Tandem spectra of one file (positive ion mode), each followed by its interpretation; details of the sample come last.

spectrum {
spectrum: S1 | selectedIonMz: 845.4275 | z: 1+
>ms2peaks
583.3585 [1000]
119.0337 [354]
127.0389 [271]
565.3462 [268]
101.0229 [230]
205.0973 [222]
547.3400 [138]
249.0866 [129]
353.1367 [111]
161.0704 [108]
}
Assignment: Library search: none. Formula: undetermined. Low-mass fragments fit 127.0389 C6H7O3+, 119.0337 C4H7O4+, 101.0229 C4H5O3+. tR 12.8 min.

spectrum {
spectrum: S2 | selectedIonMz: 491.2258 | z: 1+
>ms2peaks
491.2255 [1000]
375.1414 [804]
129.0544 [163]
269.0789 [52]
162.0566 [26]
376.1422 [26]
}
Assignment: Best ion formula, uncertain: C24H36NaO9+. Confidence 0.89. tR 12.8 min.
Fragment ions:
- 491.2255 C24H36NaO9+ (precursor)
- 375.1414 C18H24NaO7+
- 269.0789 C14H14NaO4+
- 129.0544 C6H9O3+

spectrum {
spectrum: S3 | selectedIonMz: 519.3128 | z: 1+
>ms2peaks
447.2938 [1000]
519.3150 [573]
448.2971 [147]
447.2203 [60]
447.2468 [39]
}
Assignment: C24H48NaO10+; most likely C24H48O10 as [M+Na]+. No structure assigned. Likely class: Carboxylic acids and derivatives. Confidence 0.85. tR 13.0 min.
Fragment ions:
- 519.3150 C24H48NaO10+ (precursor)
- 447.2203 C19H36NaO10+ (C5H12 lost)
Ranked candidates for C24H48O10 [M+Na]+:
- CC(O)COC(C)COC(C)COC(C)COC(C)COC(C)COC(C)COCCC(=O)O 22%
- CC(O)COC(C)COC(C)COC(C)COC(C)COC(C)COC(C)COC(C)C(=O)O (in silico) 4%
- CCCCCCCOCCOCCOCCOCCOCCOCCOCCOCCC(=O)O 3%
- CC(CO)OCC(C)OCC(C)OCC(C)OCC(C)OCC(C)OCC(C)OCCC(=O)O (in silico) 3%
- none of these 68%

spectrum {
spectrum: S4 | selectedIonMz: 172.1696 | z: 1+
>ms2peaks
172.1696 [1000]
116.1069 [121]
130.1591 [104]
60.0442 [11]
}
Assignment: Likely N,N-Dibutylacetamide, CCCCN(CCCC)C(C)=O (C10H21NO, [M+H]+). Confidence 0.71. tR 13.0 min.
Fragment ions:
- 172.1696 C10H22NO+ (precursor)
- 130.1591 C8H20N+ (C2H2O lost)
- 116.1069 C6H14NO+ (C4H8 lost)
- 60.0442 C2H6NO+
Ranked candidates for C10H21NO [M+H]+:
- N,N-Dibutylacetamide, CCCCN(CCCC)C(C)=O 71%
- none of these 29%

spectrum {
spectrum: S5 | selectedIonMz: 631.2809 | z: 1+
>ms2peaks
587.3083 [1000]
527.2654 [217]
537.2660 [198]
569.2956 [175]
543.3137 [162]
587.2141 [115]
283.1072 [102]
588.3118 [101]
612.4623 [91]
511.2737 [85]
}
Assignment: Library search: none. Formula: undetermined. tR 13.1 min.

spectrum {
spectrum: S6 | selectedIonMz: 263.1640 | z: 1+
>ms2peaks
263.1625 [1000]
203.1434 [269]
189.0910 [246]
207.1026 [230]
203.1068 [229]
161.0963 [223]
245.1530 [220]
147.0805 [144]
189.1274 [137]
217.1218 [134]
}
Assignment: C16H23O3+; most likely C16H22O3 as [M+H]+. No structure assigned. Confidence 0.85. tR 13.1 min.
Fragment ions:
- 263.1625 C16H23O3+ (precursor)
- 245.1530 C16H21O2+ (H2O lost)
- 217.1218 C14H17O2+ (C2H6O lost)
- 203.1434 C14H19O+ (C2H4O2 lost)
- 203.1068 C13H15O2+ (C3H8O lost)
- 189.1274 C13H17O+ (C3H6O2 lost)
- 189.0910 C12H13O2+ (C4H10O lost)
- 161.0963 C11H13O+
- 147.0805 C10H11O+

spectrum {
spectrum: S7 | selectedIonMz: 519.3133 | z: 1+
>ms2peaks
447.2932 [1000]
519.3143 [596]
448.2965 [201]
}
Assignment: C24H48NaO10+; most likely C24H48O10 as [M+Na]+. No structure assigned. Likely class: Carboxylic acids and derivatives. Confidence 0.85. tR 13.1 min.
Fragment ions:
- 519.3143 C24H48NaO10+ (precursor)
- 447.2932 C21H44NaO8+ (C3H4O2 lost)
Ranked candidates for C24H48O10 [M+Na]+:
- CC(O)COC(C)COC(C)COC(C)COC(C)COC(C)COC(C)COCCC(=O)O 22%
- CC(O)COC(C)COC(C)COC(C)COC(C)COC(C)COC(C)COC(C)C(=O)O (in silico) 4%
- CCCCCCCOCCOCCOCCOCCOCCOCCOCCOCCC(=O)O 3%
- CC(CO)OCC(C)OCC(C)OCC(C)OCC(C)OCC(C)OCC(C)OCCC(=O)O (in silico) 3%
- none of these 68%

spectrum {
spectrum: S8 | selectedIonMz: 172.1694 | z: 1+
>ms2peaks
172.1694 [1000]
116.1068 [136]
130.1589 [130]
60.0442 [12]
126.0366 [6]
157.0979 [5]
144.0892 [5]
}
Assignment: Likely N,N-Dibutylacetamide, CCCCN(CCCC)C(C)=O (C10H21NO, [M+H]+). Confidence 0.70. tR 13.2 min.
Fragment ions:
- 172.1694 C10H22NO+ (precursor)
- 130.1589 C8H20N+ (C2H2O lost)
- 116.1068 C6H14NO+ (C4H8 lost)
- 60.0442 C2H6NO+
Ranked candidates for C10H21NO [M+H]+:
- N,N-Dibutylacetamide, CCCCN(CCCC)C(C)=O 70%
- none of these 30%

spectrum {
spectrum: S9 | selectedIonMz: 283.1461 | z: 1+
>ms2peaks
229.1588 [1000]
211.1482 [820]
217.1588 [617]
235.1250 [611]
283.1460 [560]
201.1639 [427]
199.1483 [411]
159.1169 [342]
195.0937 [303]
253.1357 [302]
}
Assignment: Best ion formula, uncertain: C16H24ClO2+. Confidence 0.59. tR 13.7 min.
Fragment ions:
- 283.1460 C16H24ClO2+ (precursor)
- 253.1357 C15H22ClO+ (CH2O lost)
- 235.1250 C15H20Cl+ (CH4O2 lost)
- 229.1588 C16H21O+ (H3ClO lost)
- 217.1588 C15H21O+ (CH3ClO lost)
- 211.1482 C16H19+ (H5ClO2 lost)
- 201.1639 C15H21+ (CH3ClO2 lost)
- 199.1483 C15H19+ (CH5ClO2 lost)
- 195.0937 C12H16Cl+ (C4H8O2 lost)
- 159.1169 C12H15+

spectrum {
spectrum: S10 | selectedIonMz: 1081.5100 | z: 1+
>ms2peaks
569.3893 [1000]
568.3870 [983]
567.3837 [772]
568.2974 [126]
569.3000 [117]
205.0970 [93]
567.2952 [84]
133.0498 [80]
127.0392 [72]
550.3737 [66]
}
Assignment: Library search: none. Formula: undetermined. Low-mass fragments fit 133.0498 C5H9O4+, 127.0392 C6H7O3+. tR 13.9 min.

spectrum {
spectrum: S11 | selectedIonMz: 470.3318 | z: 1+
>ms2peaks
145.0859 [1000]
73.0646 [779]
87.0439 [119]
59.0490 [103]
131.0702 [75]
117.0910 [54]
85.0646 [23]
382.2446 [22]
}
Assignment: C22H48NO9+; most likely C22H44O9 as [M+NH4]+. No structure assigned. Confidence 0.90. tR 14.0 min.
Fragment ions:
- 145.0859 C7H13O3+
- 131.0702 C6H11O3+
- 117.0910 C6H13O2+
- 87.0439 C4H7O2+
- 73.0646 C4H9O+
- 59.0490 C3H7O+

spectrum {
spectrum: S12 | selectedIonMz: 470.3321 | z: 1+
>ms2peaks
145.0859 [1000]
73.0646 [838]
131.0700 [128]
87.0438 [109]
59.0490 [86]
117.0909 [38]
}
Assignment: C22H48NO9+; most likely C22H44O9 as [M+NH4]+. No structure assigned. Confidence 0.90. tR 14.0 min.
Fragment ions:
- 145.0859 C7H13O3+
- 131.0700 C6H11O3+
- 87.0438 C4H7O2+
- 73.0646 C4H9O+
- 59.0490 C3H7O+

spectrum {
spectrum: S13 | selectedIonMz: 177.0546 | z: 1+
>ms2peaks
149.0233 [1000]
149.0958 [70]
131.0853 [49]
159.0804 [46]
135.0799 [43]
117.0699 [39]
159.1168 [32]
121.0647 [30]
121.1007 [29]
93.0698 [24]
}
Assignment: Tentatively Monoethyl phthalate, CCOC(=O)c1ccccc1C(=O)O (C10H10O4, [M+H-H2O]+). Confidence 0.65. tR 14.0 min.
Fragment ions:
- 149.0233 C8H5O3+ (C2H4 lost)
Ranked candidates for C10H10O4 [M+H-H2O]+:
- Monoethyl phthalate, CCOC(=O)c1ccccc1C(=O)O 65%
- none of these 35%

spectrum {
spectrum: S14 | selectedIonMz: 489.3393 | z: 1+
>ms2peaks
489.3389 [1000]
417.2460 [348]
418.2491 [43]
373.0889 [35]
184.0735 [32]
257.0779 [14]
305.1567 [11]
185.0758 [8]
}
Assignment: C24H50NaO8+; most likely C24H50O8 as [M+Na]+. No structure assigned. Confidence 0.76. tR 14.2 min.
Fragment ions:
- 489.3389 C24H50NaO8+ (precursor)
- 417.2460 C19H38NaO8+ (C5H12 lost)
Ranked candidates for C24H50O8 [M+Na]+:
- OCCCCCCCCCCCCOCCOCCOCCOCCOCCOCCO 22%
- CCCCCCCCCCOCCOCCOCCOCCOCCOCCOCCO 18%
- CCCCCCCCCCC(O)COCCOCCOCCOCCOCCOCCO 10%
- CC(C)CCCCCCCOCCOCCOCCOCCOCCOCCOCCO 7%
- none of these 43%

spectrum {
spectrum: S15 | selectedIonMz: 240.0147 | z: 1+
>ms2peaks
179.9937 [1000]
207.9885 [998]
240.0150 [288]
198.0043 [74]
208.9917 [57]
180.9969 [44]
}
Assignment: Likely methyl 2-(1,3-benzothiazol-2-ylsulfanyl)acetate, COC(=O)CSc1nc2ccccc2s1 (C10H9NO2S2, [M+H]+). Confidence 0.80. tR 14.2 min.
Fragment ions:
- 240.0150 C10H10NO2S2+ (precursor)
- 207.9885 C9H6NOS2+ (CH4O lost)
- 198.0043 C8H8NOS2+ (C2H2O lost)
- 179.9937 C8H6NS2+ (C2H4O2 lost)
Ranked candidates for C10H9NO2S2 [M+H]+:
- methyl 2-(1,3-benzothiazol-2-ylsulfanyl)acetate, COC(=O)CSc1nc2ccccc2s1 80%
- none of these 20%

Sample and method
Source given for the study: environmental samples
Acquired on: Q Exactive
Preparation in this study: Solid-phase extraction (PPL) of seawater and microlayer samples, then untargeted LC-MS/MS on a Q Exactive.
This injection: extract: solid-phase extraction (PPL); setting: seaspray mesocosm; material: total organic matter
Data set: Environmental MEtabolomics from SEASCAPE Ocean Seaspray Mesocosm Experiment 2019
